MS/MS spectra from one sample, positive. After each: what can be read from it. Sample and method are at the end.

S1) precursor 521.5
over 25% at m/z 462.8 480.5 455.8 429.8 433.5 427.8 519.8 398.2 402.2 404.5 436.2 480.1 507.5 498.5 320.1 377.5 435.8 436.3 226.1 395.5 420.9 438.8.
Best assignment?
Likely inorganic or metal-containing ion. Elutes at 84 s.

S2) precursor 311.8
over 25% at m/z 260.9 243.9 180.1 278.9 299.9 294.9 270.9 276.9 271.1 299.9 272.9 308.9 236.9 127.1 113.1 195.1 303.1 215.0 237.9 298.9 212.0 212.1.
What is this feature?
Likely inorganic or metal-containing ion. Elutes at 107 s.

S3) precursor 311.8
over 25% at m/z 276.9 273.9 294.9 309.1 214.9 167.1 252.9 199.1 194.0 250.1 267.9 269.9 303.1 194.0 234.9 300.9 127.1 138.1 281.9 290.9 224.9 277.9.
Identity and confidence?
Likely inorganic or metal-containing ion. Elutes at 143 s.

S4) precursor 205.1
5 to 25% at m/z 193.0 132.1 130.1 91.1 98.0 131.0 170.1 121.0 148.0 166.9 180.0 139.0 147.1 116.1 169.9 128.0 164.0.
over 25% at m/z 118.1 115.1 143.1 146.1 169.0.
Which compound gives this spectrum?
Ion formula probably C11H13N2O2+. A better scan would help confirm this. Elutes at 90 s.

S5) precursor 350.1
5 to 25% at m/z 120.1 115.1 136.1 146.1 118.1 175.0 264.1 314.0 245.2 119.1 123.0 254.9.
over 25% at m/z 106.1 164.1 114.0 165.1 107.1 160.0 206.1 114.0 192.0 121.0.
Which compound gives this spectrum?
[M+H]+ of C16H19N3O4S; a weak lead is Ampicillin, CC1(C)SC2C(NC(=O)C(N)c3ccccc3)C(=O)N2C1C(=O)O or something close to it. Elutes at 176 s.

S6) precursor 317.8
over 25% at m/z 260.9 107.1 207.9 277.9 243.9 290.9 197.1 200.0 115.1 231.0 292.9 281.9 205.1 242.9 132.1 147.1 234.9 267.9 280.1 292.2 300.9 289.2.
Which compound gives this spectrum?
Likely inorganic or metal-containing ion. Elutes at 82 s.

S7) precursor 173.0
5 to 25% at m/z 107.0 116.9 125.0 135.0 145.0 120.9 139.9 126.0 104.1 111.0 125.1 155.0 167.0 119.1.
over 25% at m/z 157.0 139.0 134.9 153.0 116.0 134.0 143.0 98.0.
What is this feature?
Likely inorganic or metal-containing ion. Elutes at 112 s.

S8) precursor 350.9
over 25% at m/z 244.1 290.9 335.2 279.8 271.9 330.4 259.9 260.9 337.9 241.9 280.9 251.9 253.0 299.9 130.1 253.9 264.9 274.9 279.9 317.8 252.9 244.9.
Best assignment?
Likely inorganic or metal-containing ion. Elutes at 140 s.

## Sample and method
Organism or sample type: Homo sapiens
Instrument: maXis
Study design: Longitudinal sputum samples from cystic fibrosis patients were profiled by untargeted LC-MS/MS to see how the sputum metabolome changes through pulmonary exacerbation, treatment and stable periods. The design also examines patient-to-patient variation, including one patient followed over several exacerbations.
Material: sputum
Method: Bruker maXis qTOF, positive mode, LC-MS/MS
Clinical group: cystic fibrosis
Extract: ethyl acetate then methanol
Title: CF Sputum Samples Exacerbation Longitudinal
